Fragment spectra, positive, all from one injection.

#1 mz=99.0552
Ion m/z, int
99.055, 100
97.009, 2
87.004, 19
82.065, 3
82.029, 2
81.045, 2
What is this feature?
Ion formula C4H7N2O+; adduct and structure open. A better scan would help confirm this. Eluted at 4.0 min.

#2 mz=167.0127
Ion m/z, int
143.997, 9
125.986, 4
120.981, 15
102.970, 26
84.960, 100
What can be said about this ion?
Likely inorganic or metal-containing ion. Estimated probability 0.80. Eluted at 4.0 min.

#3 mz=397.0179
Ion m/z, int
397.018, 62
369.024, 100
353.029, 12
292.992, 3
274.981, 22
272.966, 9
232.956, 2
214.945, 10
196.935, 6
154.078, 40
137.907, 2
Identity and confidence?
Precursor loses CO to 369.024, CO2 to 353.029. Tentative formulas, best first: C19H14BrN2O3+ (93% of fragment height). Eluted at 4.0 min.

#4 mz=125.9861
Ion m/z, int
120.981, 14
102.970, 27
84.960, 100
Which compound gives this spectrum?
Probably not a sample metabolite as such: calcium adduct ion, CaC3H4NO2+. Estimated probability 0.65. Eluted at 4.0 min.

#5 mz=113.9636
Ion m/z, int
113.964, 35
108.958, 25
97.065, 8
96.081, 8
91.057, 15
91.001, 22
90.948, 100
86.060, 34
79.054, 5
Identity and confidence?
Unknown. Eluted at 4.0 min.

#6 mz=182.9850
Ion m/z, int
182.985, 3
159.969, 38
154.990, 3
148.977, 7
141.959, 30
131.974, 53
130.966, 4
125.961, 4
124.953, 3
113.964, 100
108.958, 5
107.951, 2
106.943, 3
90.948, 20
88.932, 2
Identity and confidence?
Probably not a sample metabolite as such: iron adduct ion, FeC5H7N2O2+. Estimated probability 0.91. Eluted at 4.1 min.

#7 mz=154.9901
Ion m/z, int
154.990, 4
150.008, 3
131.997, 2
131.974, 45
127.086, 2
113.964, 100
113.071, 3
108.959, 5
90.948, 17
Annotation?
Likely inorganic or metal-containing ion. Estimated probability 0.80. Eluted at 4.1 min.

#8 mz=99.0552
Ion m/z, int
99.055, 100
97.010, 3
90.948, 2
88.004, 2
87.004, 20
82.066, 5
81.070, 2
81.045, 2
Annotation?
Ion C4H7N2O+, likely [M+H]+ of C4H6N2O; structure open. Eluted at 4.1 min.

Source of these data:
Species: Homo sapiens
Instrument: Q Exactive
Method: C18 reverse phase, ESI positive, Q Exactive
Clinical group: no disease reported
Extract: methanol-water (1:1)
Material: tooth powder
Study: phase2 1000 teeth
Tags: Teeth, Stains
Repository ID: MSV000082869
